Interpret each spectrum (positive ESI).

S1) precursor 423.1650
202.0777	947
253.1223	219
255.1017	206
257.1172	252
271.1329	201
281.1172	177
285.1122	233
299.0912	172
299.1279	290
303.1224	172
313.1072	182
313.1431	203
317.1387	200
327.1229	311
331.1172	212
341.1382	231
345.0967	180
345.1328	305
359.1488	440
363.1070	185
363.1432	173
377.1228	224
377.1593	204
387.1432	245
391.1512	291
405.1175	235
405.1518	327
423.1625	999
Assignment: Likely formula C21H26O9 ([M+H]+, ion C21H27O9+). Retention 4.5 min.
Peak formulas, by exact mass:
- 253.1223: C17H17O2+ (loss of C4H10O7)
- 255.1017: C16H15O3+ (loss of C5H12O6)
- 257.1172: C16H17O3+ (loss of C5H10O6)
- 271.1329: C17H19O3+ (loss of C4H8O6)
- 281.1172: C18H17O3+ (loss of C3H10O6)
- 285.1122: C17H17O4+ (loss of C4H10O5)
- 299.1279: C18H19O4+ (loss of C3H8O5)
- 303.1224: C17H19O5+ (loss of C4H8O4)
- 313.1072: C18H17O5+ (loss of C3H10O4)
- 313.1431: C19H21O4+ (loss of C2H6O5)
- 317.1387: C18H21O5+ (loss of C3H6O4)
- 327.1229: C19H19O5+ (loss of C2H8O4)
- 331.1172: C18H19O6+ (loss of C3H8O3)
- 341.1382: C20H21O5+ (loss of CH6O4)
- 345.0967: C18H17O7+ (loss of C3H10O2)
- 345.1328: C19H21O6+ (loss of C2H6O3)
- 359.1488: C20H23O6+ (loss of CH2O2 + H2O)
- 363.1070: C18H19O8+ (loss of C3H8O)
- 363.1432: C19H23O7+ (loss of C2H4O2)
- 377.1228: C19H21O8+ (loss of C2H6O)
- 377.1593: C20H25O7+ (loss of CH2O2)
- 387.1432: C21H23O7+ (loss of 2 H2O)
- 423.1625: C21H27O9+ precursor

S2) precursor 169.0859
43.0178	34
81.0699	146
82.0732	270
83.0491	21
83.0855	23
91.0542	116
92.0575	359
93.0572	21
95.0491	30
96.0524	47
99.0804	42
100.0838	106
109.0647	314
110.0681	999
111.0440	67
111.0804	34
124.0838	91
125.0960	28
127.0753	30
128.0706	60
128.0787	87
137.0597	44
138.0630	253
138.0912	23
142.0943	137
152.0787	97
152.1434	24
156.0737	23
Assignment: Likely formula C9H12O3 ([M+H]+, ion C9H13O3+). Much of the strong signal is not assigned to this ion. Retention 4.8 min.

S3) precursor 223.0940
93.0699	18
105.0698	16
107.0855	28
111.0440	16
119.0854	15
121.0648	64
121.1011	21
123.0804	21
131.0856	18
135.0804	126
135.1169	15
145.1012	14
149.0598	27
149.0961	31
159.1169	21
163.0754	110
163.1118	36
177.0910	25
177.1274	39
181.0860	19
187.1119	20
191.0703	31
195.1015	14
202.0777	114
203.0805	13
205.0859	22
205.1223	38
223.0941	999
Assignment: Likely formula C10H16O4 ([M+Na]+, ion C10H16NaO4+). Retention 5.5 min.
Peak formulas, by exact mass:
- 93.0699: C7H9+ (loss of C3H7NaO4)
- 105.0698: C8H9+ (loss of C2H7NaO4)
- 107.0855: C8H11+ (loss of C2H5NaO4)
- 111.0440: C6H7O2+ (loss of C4H9NaO2)
- 119.0854: C9H11+ (loss of CH5NaO4)
- 121.0648: C8H9O+ (loss of C2H7NaO3)
- 131.0856: C10H11+ (loss of H5NaO4)
- 135.0804: C9H11O+ (loss of CH5NaO3)
- 149.0598: C9H9O2+ (loss of CH7NaO2)
- 149.0961: C10H13O+ (loss of H3NaO3)
- 163.0754: C10H11O2+ (loss of H5NaO2)
- 181.0860: C10H13O3+ (loss of H3NaO)
- 223.0941: C10H16NaO4+ precursor

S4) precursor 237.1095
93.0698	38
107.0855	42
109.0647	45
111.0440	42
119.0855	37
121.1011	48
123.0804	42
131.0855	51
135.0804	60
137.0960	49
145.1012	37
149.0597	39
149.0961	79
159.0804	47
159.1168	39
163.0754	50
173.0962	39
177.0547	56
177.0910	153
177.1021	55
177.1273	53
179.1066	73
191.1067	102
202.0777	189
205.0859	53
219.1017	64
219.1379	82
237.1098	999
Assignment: Likely formula C11H18O4 ([M+Na]+, ion C11H18NaO4+). This ion alone may not settle the call. Retention 5.6 min.
Peak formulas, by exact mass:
- 93.0698: C7H9+ (loss of C4H9NaO4)
- 107.0855: C8H11+ (loss of C3H7NaO4)
- 109.0647: C7H9O+ (loss of C4H9NaO3)
- 111.0440: C6H7O2+ (loss of C5H11NaO2)
- 119.0855: C9H11+ (loss of C2H7NaO4)
- 131.0855: C10H11+ (loss of CH7NaO4)
- 135.0804: C9H11O+ (loss of C2H7NaO3)
- 137.0960: C9H13O+ (loss of C2H5NaO3)
- 145.1012: C11H13+ (loss of H5NaO4)
- 149.0597: C9H9O2+ (loss of C2H9NaO2)
- 149.0961: C10H13O+ (loss of CH5NaO3)
- 159.0804: C11H11O+ (loss of H7NaO3)
- 163.0754: C10H11O2+ (loss of CH7NaO2)
- 177.0910: C11H13O2+ (loss of H5NaO2)
- 179.1066: C11H15O2+ (loss of H3NaO2)
- 237.1098: C11H18NaO4+ precursor

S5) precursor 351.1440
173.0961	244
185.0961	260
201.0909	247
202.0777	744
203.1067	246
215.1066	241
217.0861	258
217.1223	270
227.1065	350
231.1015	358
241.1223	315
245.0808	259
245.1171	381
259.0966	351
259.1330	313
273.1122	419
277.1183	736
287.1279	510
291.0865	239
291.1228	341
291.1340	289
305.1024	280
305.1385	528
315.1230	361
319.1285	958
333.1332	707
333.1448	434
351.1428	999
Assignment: Likely formula C18H22O7 ([M+H]+, ion C18H23O7+). Retention 4.3 min.
Peak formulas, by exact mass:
- 173.0961: C12H13O+ (loss of C6H10O6)
- 185.0961: C13H13O+ (loss of C5H10O6)
- 201.0909: C13H13O2+ (loss of C5H10O5)
- 203.1067: C13H15O2+ (loss of C5H8O5)
- 215.1066: C14H15O2+ (loss of C4H8O5)
- 217.0861: C13H13O3+ (loss of C5H10O4)
- 217.1223: C14H17O2+ (loss of C4H6O5)
- 227.1065: C15H15O2+ (loss of C3H8O5)
- 231.1015: C14H15O3+ (loss of C4H8O4)
- 241.1223: C16H17O2+ (loss of C2H6O5)
- 245.0808: C14H13O4+ (loss of C4H10O3)
- 245.1171: C15H17O3+ (loss of C3H6O4)
- 259.0966: C15H15O4+ (loss of C3H8O3)
- 259.1330: C16H19O3+ (loss of C2H4O4)
- 273.1122: C16H17O4+ (loss of C2H6O3)
- 287.1279: C17H19O4+ (loss of CH2O2 + H2O)
- 291.0865: C15H15O6+ (loss of C3H8O)
- 291.1228: C16H19O5+ (loss of C2H4O2)
- 305.1024: C16H17O6+ (loss of C2H6O)
- 305.1385: C17H21O5+ (loss of CH2O2)
- 315.1230: C18H19O5+ (loss of 2 H2O)
- 333.1332: C18H21O6+ (loss of H2O)
- 351.1428: C18H23O7+ precursor

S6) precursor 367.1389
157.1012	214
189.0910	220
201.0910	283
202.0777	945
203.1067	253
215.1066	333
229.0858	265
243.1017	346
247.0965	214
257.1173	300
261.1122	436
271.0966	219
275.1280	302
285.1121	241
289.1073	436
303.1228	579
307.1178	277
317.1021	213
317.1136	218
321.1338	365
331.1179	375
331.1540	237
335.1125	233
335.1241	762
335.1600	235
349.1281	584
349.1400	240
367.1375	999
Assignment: Likely formula C18H22O8 ([M+H]+, ion C18H23O8+). Retention 4.2 min.
Peak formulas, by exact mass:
- 157.1012: C12H13+
- 189.0910: C12H13O2+ (loss of C6H10O6)
- 201.0910: C13H13O2+ (loss of C5H10O6)
- 203.1067: C13H15O2+ (loss of C5H8O6)
- 215.1066: C14H15O2+ (loss of C4H8O6)
- 229.0858: C14H13O3+ (loss of C4H10O5)
- 243.1017: C15H15O3+ (loss of C3H8O5)
- 247.0965: C14H15O4+ (loss of C4H8O4)
- 257.1173: C16H17O3+ (loss of C2H6O5)
- 261.1122: C15H17O4+ (loss of C3H6O4)
- 271.0966: C16H15O4+ (loss of C2H8O4)
- 275.1280: C16H19O4+ (loss of C2H4O4)
- 285.1121: C17H17O4+ (loss of CH6O4)
- 289.1073: C16H17O5+ (loss of C2H6O3)
- 303.1228: C17H19O5+ (loss of CH2O2 + H2O)
- 307.1178: C16H19O6+ (loss of C2H4O2)
- 317.1021: C17H17O6+ (loss of CH6O2)
- 321.1338: C17H21O6+ (loss of CH2O2)
- 331.1179: C18H19O6+ (loss of 2 H2O)
- 335.1125: C17H19O7+ (loss of CH4O)
- 349.1281: C18H21O7+ (loss of H2O)
- 367.1375: C18H23O8+ precursor

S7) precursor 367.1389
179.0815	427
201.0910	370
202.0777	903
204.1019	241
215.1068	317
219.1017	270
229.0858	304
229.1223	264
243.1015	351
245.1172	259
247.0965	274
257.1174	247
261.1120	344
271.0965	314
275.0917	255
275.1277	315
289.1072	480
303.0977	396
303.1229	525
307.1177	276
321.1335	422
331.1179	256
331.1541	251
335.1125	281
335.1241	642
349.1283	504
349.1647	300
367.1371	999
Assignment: Likely formula C18H22O8 ([M+H]+, ion C18H23O8+). Retention 4.8 min.
Peak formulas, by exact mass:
- 201.0910: C13H13O2+ (loss of C5H10O6)
- 215.1068: C14H15O2+ (loss of C4H8O6)
- 219.1017: C13H15O3+ (loss of C5H8O5)
- 229.0858: C14H13O3+ (loss of C4H10O5)
- 229.1223: C15H17O2+ (loss of C3H6O6)
- 243.1015: C15H15O3+ (loss of C3H8O5)
- 245.1172: C15H17O3+ (loss of C3H6O5)
- 247.0965: C14H15O4+ (loss of C4H8O4)
- 257.1174: C16H17O3+ (loss of C2H6O5)
- 261.1120: C15H17O4+ (loss of C3H6O4)
- 271.0965: C16H15O4+ (loss of C2H8O4)
- 275.0917: C15H15O5+ (loss of C3H8O3)
- 275.1277: C16H19O4+ (loss of C2H4O4)
- 289.1072: C16H17O5+ (loss of C2H6O3)
- 303.1229: C17H19O5+ (loss of CH2O2 + H2O)
- 307.1177: C16H19O6+ (loss of C2H4O2)
- 321.1335: C17H21O6+ (loss of CH2O2)
- 331.1179: C18H19O6+ (loss of 2 H2O)
- 335.1125: C17H19O7+ (loss of CH4O)
- 349.1283: C18H21O7+ (loss of H2O)
- 367.1371: C18H23O8+ precursor

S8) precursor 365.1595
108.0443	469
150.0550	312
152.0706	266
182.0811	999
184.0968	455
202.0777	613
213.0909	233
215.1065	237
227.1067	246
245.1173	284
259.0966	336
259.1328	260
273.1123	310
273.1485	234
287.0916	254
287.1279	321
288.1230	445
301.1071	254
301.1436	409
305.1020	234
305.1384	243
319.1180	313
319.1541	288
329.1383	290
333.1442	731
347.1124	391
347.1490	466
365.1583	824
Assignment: Likely formula C19H24O7 ([M+H]+, ion C19H25O7+). Retention 4.5 min.
Peak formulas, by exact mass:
- 213.0909: C14H13O2+ (loss of C5H12O5)
- 215.1065: C14H15O2+ (loss of C5H10O5)
- 227.1067: C15H15O2+ (loss of C4H10O5)
- 245.1173: C15H17O3+ (loss of C4H8O4)
- 259.0966: C15H15O4+ (loss of C4H10O3)
- 259.1328: C16H19O3+ (loss of C3H6O4)
- 273.1123: C16H17O4+ (loss of C3H8O3)
- 273.1485: C17H21O3+ (loss of C2H4O4)
- 287.0916: C16H15O5+ (loss of C3H10O2)
- 287.1279: C17H19O4+ (loss of C2H6O3)
- 301.1071: C17H17O5+ (loss of C2H8O2)
- 301.1436: C18H21O4+ (loss of CH2O2 + H2O)
- 305.1020: C16H17O6+ (loss of C3H8O)
- 305.1384: C17H21O5+ (loss of C2H4O2)
- 319.1180: C17H19O6+ (loss of C2H6O)
- 319.1541: C18H23O5+ (loss of CH2O2)
- 329.1383: C19H21O5+ (loss of 2 H2O)
- 347.1490: C19H23O6+ (loss of H2O)
- 365.1583: C19H25O7+ precursor

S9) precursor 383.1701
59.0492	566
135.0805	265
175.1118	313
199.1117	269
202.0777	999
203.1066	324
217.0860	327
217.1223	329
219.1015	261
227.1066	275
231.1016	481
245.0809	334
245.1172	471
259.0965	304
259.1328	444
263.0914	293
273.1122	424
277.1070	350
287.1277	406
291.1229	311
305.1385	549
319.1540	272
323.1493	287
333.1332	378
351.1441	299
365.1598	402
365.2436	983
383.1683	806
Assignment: Likely formula C19H26O8 ([M+H]+, ion C19H27O8+). Retention 5.8 min.
Peak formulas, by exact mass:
- 59.0492: C3H7O+
- 135.0805: C9H11O+
- 175.1118: C12H15O+
- 199.1117: C14H15O+ (loss of C5H12O7)
- 203.1066: C13H15O2+ (loss of C6H12O6)
- 217.0860: C13H13O3+ (loss of C6H14O5)
- 217.1223: C14H17O2+ (loss of C5H10O6)
- 219.1015: C13H15O3+ (loss of C6H12O5)
- 231.1016: C14H15O3+ (loss of C5H12O5)
- 245.1172: C15H17O3+ (loss of C4H10O5)
- 259.1328: C16H19O3+ (loss of C3H8O5)
- 263.0914: C14H15O5+ (loss of C5H12O3)
- 273.1122: C16H17O4+ (loss of C3H10O4)
- 277.1070: C15H17O5+ (loss of C4H10O3)
- 287.1277: C17H19O4+ (loss of C2H8O4)
- 291.1229: C16H19O5+ (loss of C3H8O3)
- 305.1385: C17H21O5+ (loss of C2H6O3)
- 319.1540: C18H23O5+ (loss of CH2O2 + H2O)
- 323.1493: C17H23O6+ (loss of C2H4O2)
- 333.1332: C18H21O6+ (loss of CH6O2)
- 351.1441: C18H23O7+ (loss of CH4O)
- 365.1598: C19H25O7+ (loss of H2O)
- 383.1683: C19H27O8+ precursor

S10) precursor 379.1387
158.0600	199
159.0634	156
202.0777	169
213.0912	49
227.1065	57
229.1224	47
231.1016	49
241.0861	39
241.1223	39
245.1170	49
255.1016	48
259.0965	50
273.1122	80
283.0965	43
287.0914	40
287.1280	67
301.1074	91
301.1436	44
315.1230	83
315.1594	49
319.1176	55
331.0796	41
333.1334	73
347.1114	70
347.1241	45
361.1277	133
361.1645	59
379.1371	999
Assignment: Likely formula C19H22O8 ([M+H]+, ion C19H23O8+). This scan alone may not settle the call. Retention 4.7 min.
Peak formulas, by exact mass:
- 213.0912: C14H13O2+ (loss of C5H10O6)
- 227.1065: C15H15O2+ (loss of C4H8O6)
- 229.1224: C15H17O2+ (loss of C4H6O6)
- 231.1016: C14H15O3+ (loss of C5H8O5)
- 241.0861: C15H13O3+ (loss of C4H10O5)
- 241.1223: C16H17O2+ (loss of C3H6O6)
- 245.1170: C15H17O3+ (loss of C4H6O5)
- 255.1016: C16H15O3+ (loss of C3H8O5)
- 259.0965: C15H15O4+ (loss of C4H8O4)
- 273.1122: C16H17O4+ (loss of C3H6O4)
- 283.0965: C17H15O4+ (loss of C2H8O4)
- 287.0914: C16H15O5+ (loss of C3H8O3)
- 287.1280: C17H19O4+ (loss of C2H4O4)
- 301.1074: C17H17O5+ (loss of C2H6O3)
- 301.1436: C18H21O4+ (loss of CH2O4)
- 315.1230: C18H19O5+ (loss of CH2O2 + H2O)
- 319.1176: C17H19O6+ (loss of C2H4O2)
- 333.1334: C18H21O6+ (loss of CH2O2)
- 361.1277: C19H21O7+ (loss of H2O)
- 379.1371: C19H23O8+ precursor

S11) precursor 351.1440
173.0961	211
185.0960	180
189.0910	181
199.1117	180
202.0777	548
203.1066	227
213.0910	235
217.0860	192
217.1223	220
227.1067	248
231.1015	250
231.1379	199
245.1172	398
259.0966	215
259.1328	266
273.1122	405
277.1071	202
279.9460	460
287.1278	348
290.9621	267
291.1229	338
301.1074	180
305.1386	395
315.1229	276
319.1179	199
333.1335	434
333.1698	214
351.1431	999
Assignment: Likely formula C18H22O7 ([M+H]+, ion C18H23O7+). Retention 5.0 min.
Peak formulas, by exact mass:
- 173.0961: C12H13O+ (loss of C6H10O6)
- 185.0960: C13H13O+ (loss of C5H10O6)
- 189.0910: C12H13O2+ (loss of C6H10O5)
- 199.1117: C14H15O+ (loss of C4H8O6)
- 203.1066: C13H15O2+ (loss of C5H8O5)
- 213.0910: C14H13O2+ (loss of C4H10O5)
- 217.0860: C13H13O3+ (loss of C5H10O4)
- 217.1223: C14H17O2+ (loss of C4H6O5)
- 227.1067: C15H15O2+ (loss of C3H8O5)
- 231.1015: C14H15O3+ (loss of C4H8O4)
- 231.1379: C15H19O2+ (loss of C3H4O5)
- 245.1172: C15H17O3+ (loss of C3H6O4)
- 259.0966: C15H15O4+ (loss of C3H8O3)
- 259.1328: C16H19O3+ (loss of C2H4O4)
- 273.1122: C16H17O4+ (loss of C2H6O3)
- 277.1071: C15H17O5+ (loss of C3H6O2)
- 287.1278: C17H19O4+ (loss of CH2O2 + H2O)
- 291.1229: C16H19O5+ (loss of C2H4O2)
- 301.1074: C17H17O5+ (loss of CH6O2)
- 305.1386: C17H21O5+ (loss of CH2O2)
- 315.1229: C18H19O5+ (loss of 2 H2O)
- 319.1179: C17H19O6+ (loss of CH4O)
- 333.1335: C18H21O6+ (loss of H2O)
- 351.1431: C18H23O7+ precursor

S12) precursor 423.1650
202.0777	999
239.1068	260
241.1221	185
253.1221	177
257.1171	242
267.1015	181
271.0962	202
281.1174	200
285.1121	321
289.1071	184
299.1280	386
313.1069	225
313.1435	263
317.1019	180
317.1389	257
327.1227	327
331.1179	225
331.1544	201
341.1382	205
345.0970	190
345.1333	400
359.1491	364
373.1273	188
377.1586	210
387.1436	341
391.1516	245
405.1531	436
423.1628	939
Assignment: Likely formula C21H26O9 ([M+H]+, ion C21H27O9+). Retention 4.8 min.
Peak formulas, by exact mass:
- 239.1068: C16H15O2+ (loss of C5H12O7)
- 241.1221: C16H17O2+ (loss of C5H10O7)
- 253.1221: C17H17O2+ (loss of C4H10O7)
- 257.1171: C16H17O3+ (loss of C5H10O6)
- 271.0962: C16H15O4+ (loss of C5H12O5)
- 281.1174: C18H17O3+ (loss of C3H10O6)
- 285.1121: C17H17O4+ (loss of C4H10O5)
- 289.1071: C16H17O5+ (loss of C5H10O4)
- 299.1280: C18H19O4+ (loss of C3H8O5)
- 313.1069: C18H17O5+ (loss of C3H10O4)
- 313.1435: C19H21O4+ (loss of C2H6O5)
- 317.1019: C17H17O6+ (loss of C4H10O3)
- 317.1389: C18H21O5+ (loss of C3H6O4)
- 327.1227: C19H19O5+ (loss of C2H8O4)
- 331.1179: C18H19O6+ (loss of C3H8O3)
- 331.1544: C19H23O5+ (loss of C2H4O4)
- 341.1382: C20H21O5+ (loss of CH6O4)
- 345.0970: C18H17O7+ (loss of C3H10O2)
- 345.1333: C19H21O6+ (loss of C2H6O3)
- 359.1491: C20H23O6+ (loss of CH2O2 + H2O)
- 373.1273: C20H21O7+ (loss of CH6O2)
- 377.1586: C20H25O7+ (loss of CH2O2)
- 387.1436: C21H23O7+ (loss of 2 H2O)
- 405.1531: C21H25O8+ (loss of H2O)
- 423.1628: C21H27O9+ precursor

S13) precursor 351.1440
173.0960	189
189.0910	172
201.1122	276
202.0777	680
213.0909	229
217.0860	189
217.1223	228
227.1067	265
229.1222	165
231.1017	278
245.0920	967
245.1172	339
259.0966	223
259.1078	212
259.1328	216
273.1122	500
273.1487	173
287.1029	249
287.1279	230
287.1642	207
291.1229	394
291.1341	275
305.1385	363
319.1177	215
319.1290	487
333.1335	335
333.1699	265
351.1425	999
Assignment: Likely formula C18H22O7 ([M+H]+, ion C18H23O7+). Retention 5.7 min.
Peak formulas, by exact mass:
- 173.0960: C12H13O+ (loss of C6H10O6)
- 189.0910: C12H13O2+ (loss of C6H10O5)
- 201.1122: C10H17O4+ (loss of C8H6O3)
- 213.0909: C14H13O2+ (loss of C4H10O5)
- 217.0860: C13H13O3+ (loss of C5H10O4)
- 217.1223: C14H17O2+ (loss of C4H6O5)
- 227.1067: C15H15O2+ (loss of C3H8O5)
- 229.1222: C15H17O2+ (loss of C3H6O5)
- 231.1017: C14H15O3+ (loss of C4H8O4)
- 245.1172: C15H17O3+ (loss of C3H6O4)
- 259.0966: C15H15O4+ (loss of C3H8O3)
- 259.1328: C16H19O3+ (loss of C2H4O4)
- 273.1122: C16H17O4+ (loss of C2H6O3)
- 273.1487: C17H21O3+ (loss of CH2O4)
- 287.1279: C17H19O4+ (loss of CH2O2 + H2O)
- 291.1229: C16H19O5+ (loss of C2H4O2)
- 305.1385: C17H21O5+ (loss of CH2O2)
- 319.1177: C17H19O6+ (loss of CH4O)
- 333.1335: C18H21O6+ (loss of H2O)
- 351.1425: C18H23O7+ precursor

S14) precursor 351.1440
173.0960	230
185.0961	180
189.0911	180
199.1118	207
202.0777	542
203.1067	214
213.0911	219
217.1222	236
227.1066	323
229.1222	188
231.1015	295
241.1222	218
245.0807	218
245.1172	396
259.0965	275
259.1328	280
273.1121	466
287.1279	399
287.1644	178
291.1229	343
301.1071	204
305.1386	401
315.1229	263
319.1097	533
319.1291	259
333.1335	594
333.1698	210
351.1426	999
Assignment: Likely formula C18H22O7 ([M+H]+, ion C18H23O7+). Retention 4.7 min.
Peak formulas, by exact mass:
- 173.0960: C12H13O+ (loss of C6H10O6)
- 185.0961: C13H13O+ (loss of C5H10O6)
- 189.0911: C12H13O2+ (loss of C6H10O5)
- 199.1118: C14H15O+ (loss of C4H8O6)
- 203.1067: C13H15O2+ (loss of C5H8O5)
- 213.0911: C14H13O2+ (loss of C4H10O5)
- 217.1222: C14H17O2+ (loss of C4H6O5)
- 227.1066: C15H15O2+ (loss of C3H8O5)
- 229.1222: C15H17O2+ (loss of C3H6O5)
- 231.1015: C14H15O3+ (loss of C4H8O4)
- 241.1222: C16H17O2+ (loss of C2H6O5)
- 245.0807: C14H13O4+ (loss of C4H10O3)
- 245.1172: C15H17O3+ (loss of C3H6O4)
- 259.0965: C15H15O4+ (loss of C3H8O3)
- 259.1328: C16H19O3+ (loss of C2H4O4)
- 273.1121: C16H17O4+ (loss of C2H6O3)
- 287.1279: C17H19O4+ (loss of CH2O2 + H2O)
- 291.1229: C16H19O5+ (loss of C2H4O2)
- 301.1071: C17H17O5+ (loss of CH6O2)
- 305.1386: C17H21O5+ (loss of CH2O2)
- 315.1229: C18H19O5+ (loss of 2 H2O)
- 333.1335: C18H21O6+ (loss of H2O)
- 351.1426: C18H23O7+ precursor

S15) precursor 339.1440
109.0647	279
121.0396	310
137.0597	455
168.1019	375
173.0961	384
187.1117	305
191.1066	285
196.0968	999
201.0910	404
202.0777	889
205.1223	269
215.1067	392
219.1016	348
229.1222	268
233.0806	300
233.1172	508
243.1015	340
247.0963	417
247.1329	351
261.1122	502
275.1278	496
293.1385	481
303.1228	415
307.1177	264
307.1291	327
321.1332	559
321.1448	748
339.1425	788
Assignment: Likely formula C17H22O7 ([M+H]+, ion C17H23O7+). Retention 4.6 min.
Peak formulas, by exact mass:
- 109.0647: C7H9O+
- 137.0597: C8H9O2+
- 173.0961: C12H13O+ (loss of C5H10O6)
- 187.1117: C13H15O+ (loss of C4H8O6)
- 191.1066: C12H15O2+ (loss of C5H8O5)
- 201.0910: C13H13O2+ (loss of C4H10O5)
- 205.1223: C13H17O2+ (loss of C4H6O5)
- 215.1067: C14H15O2+ (loss of C3H8O5)
- 219.1016: C13H15O3+ (loss of C4H8O4)
- 229.1222: C15H17O2+ (loss of C2H6O5)
- 233.0806: C13H13O4+ (loss of C4H10O3)
- 233.1172: C14H17O3+ (loss of C3H6O4)
- 243.1015: C15H15O3+ (loss of C2H8O4)
- 247.0963: C14H15O4+ (loss of C3H8O3)
- 247.1329: C15H19O3+ (loss of C2H4O4)
- 261.1122: C15H17O4+ (loss of C2H6O3)
- 275.1278: C16H19O4+ (loss of CH2O2 + H2O)
- 293.1385: C16H21O5+ (loss of CH2O2)
- 303.1228: C17H19O5+ (loss of 2 H2O)
- 307.1177: C16H19O6+ (loss of CH4O)
- 321.1332: C17H21O6+ (loss of H2O)
- 339.1425: C17H23O7+ precursor

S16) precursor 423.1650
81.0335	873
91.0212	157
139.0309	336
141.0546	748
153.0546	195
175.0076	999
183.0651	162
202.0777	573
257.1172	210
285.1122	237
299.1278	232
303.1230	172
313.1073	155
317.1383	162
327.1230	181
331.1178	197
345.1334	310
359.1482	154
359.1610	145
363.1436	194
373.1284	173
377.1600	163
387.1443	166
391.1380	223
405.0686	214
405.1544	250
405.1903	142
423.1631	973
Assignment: Likely formula C21H26O9 ([M+H]+, ion C21H27O9+). Retention 5.7 min.
Peak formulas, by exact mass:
- 81.0335: C5H5O+
- 141.0546: C7H9O3+
- 153.0546: C8H9O3+
- 175.0076: C2H7O9+
- 183.0651: C9H11O4+
- 257.1172: C16H17O3+ (loss of C5H10O6)
- 285.1122: C17H17O4+ (loss of C4H10O5)
- 299.1278: C18H19O4+ (loss of C3H8O5)
- 303.1230: C17H19O5+ (loss of C4H8O4)
- 313.1073: C18H17O5+ (loss of C3H10O4)
- 317.1383: C18H21O5+ (loss of C3H6O4)
- 327.1230: C19H19O5+ (loss of C2H8O4)
- 331.1178: C18H19O6+ (loss of C3H8O3)
- 345.1334: C19H21O6+ (loss of C2H6O3)
- 359.1482: C20H23O6+ (loss of CH2O2 + H2O)
- 363.1436: C19H23O7+ (loss of C2H4O2)
- 373.1284: C20H21O7+ (loss of CH6O2)
- 377.1600: C20H25O7+ (loss of CH2O2)
- 387.1443: C21H23O7+ (loss of 2 H2O)
- 391.1380: C20H23O8+ (loss of CH4O)
- 405.1544: C21H25O8+ (loss of H2O)
- 423.1631: C21H27O9+ precursor

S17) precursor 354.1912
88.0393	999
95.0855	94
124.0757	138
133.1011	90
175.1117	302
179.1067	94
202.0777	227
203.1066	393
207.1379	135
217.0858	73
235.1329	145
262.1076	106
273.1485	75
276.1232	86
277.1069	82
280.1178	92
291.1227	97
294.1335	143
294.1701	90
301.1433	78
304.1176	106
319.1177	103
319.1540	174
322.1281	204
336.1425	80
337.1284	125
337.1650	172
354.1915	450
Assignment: Likely formula C18H27NO6 ([M+H]+, ion C18H28NO6+). Likely class: Carboxylic acids and derivatives. Retention 5.5 min.
Peak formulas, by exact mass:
- 88.0393: C3H6NO2+
- 95.0855: C7H11+
- 124.0757: C7H10NO+
- 133.1011: C10H13+
- 175.1117: C12H15O+ (loss of C6H13NO5)
- 179.1067: C11H15O2+ (loss of C7H13NO4)
- 203.1066: C13H15O2+ (loss of C5H13NO4)
- 207.1379: C13H19O2+ (loss of C5H9NO4)
- 235.1329: C14H19O3+ (loss of C4H9NO3)
- 273.1485: C17H21O3+ (loss of CH7NO3)
- 276.1232: C15H18NO4+ (loss of C3H10O2)
- 277.1069: C15H17O5+ (loss of C3H11NO)
- 280.1178: C14H18NO5+ (loss of C4H10O)
- 291.1227: C16H19O5+ (loss of C2H9NO)
- 294.1335: C15H20NO5+ (loss of C3H8O)
- 294.1701: C16H24NO4+ (loss of C2H4O2)
- 301.1433: C18H21O4+ (loss of 2 H2O + NH3)
- 319.1540: C18H23O5+ (loss of H2O + NH3)
- 337.1650: C18H25O6+ (loss of NH3)
- 354.1915: C18H28NO6+ precursor

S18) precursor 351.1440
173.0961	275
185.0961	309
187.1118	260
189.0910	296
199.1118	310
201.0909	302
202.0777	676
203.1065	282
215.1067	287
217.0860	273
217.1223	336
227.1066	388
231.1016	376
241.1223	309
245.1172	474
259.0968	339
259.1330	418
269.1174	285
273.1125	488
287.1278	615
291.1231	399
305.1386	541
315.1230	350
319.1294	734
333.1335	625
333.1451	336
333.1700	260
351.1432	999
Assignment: Likely formula C18H22O7 ([M+H]+, ion C18H23O7+). Retention 4.4 min.
Peak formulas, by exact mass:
- 173.0961: C12H13O+ (loss of C6H10O6)
- 185.0961: C13H13O+ (loss of C5H10O6)
- 187.1118: C13H15O+ (loss of C5H8O6)
- 189.0910: C12H13O2+ (loss of C6H10O5)
- 199.1118: C14H15O+ (loss of C4H8O6)
- 201.0909: C13H13O2+ (loss of C5H10O5)
- 203.1065: C13H15O2+ (loss of C5H8O5)
- 215.1067: C14H15O2+ (loss of C4H8O5)
- 217.0860: C13H13O3+ (loss of C5H10O4)
- 217.1223: C14H17O2+ (loss of C4H6O5)
- 227.1066: C15H15O2+ (loss of C3H8O5)
- 231.1016: C14H15O3+ (loss of C4H8O4)
- 241.1223: C16H17O2+ (loss of C2H6O5)
- 245.1172: C15H17O3+ (loss of C3H6O4)
- 259.0968: C15H15O4+ (loss of C3H8O3)
- 259.1330: C16H19O3+ (loss of C2H4O4)
- 269.1174: C17H17O3+ (loss of CH6O4)
- 273.1125: C16H17O4+ (loss of C2H6O3)
- 287.1278: C17H19O4+ (loss of CH2O2 + H2O)
- 291.1231: C16H19O5+ (loss of C2H4O2)
- 305.1386: C17H21O5+ (loss of CH2O2)
- 315.1230: C18H19O5+ (loss of 2 H2O)
- 333.1335: C18H21O6+ (loss of H2O)
- 351.1432: C18H23O7+ precursor

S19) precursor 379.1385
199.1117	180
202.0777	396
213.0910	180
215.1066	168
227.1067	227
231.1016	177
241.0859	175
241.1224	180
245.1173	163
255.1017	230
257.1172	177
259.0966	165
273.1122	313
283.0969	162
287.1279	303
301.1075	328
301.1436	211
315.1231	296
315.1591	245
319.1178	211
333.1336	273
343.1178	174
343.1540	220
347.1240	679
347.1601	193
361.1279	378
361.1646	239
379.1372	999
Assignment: Likely formula C19H22O8 ([M+H]+, ion C19H23O8+). Retention 4.8 min.
Peak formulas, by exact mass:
- 199.1117: C14H15O+ (loss of C5H8O7)
- 213.0910: C14H13O2+ (loss of C5H10O6)
- 215.1066: C14H15O2+ (loss of C5H8O6)
- 227.1067: C15H15O2+ (loss of C4H8O6)
- 231.1016: C14H15O3+ (loss of C5H8O5)
- 241.0859: C15H13O3+ (loss of C4H10O5)
- 241.1224: C16H17O2+ (loss of C3H6O6)
- 245.1173: C15H17O3+ (loss of C4H6O5)
- 255.1017: C16H15O3+ (loss of C3H8O5)
- 257.1172: C16H17O3+ (loss of C3H6O5)
- 259.0966: C15H15O4+ (loss of C4H8O4)
- 273.1122: C16H17O4+ (loss of C3H6O4)
- 283.0969: C17H15O4+ (loss of C2H8O4)
- 287.1279: C17H19O4+ (loss of C2H4O4)
- 301.1075: C17H17O5+ (loss of C2H6O3)
- 301.1436: C18H21O4+ (loss of CH2O4)
- 315.1231: C18H19O5+ (loss of CH2O2 + H2O)
- 319.1178: C17H19O6+ (loss of C2H4O2)
- 333.1336: C18H21O6+ (loss of CH2O2)
- 343.1178: C19H19O6+ (loss of 2 H2O)
- 361.1279: C19H21O7+ (loss of H2O)
- 379.1372: C19H23O8+ precursor

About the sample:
MS platform: Orbitrap Exploris 120
Preparation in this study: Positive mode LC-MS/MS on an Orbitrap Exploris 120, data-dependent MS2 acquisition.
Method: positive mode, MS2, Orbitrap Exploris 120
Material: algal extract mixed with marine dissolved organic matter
Project: DOM Interlab LCMS Study - Lab 19
Keywords: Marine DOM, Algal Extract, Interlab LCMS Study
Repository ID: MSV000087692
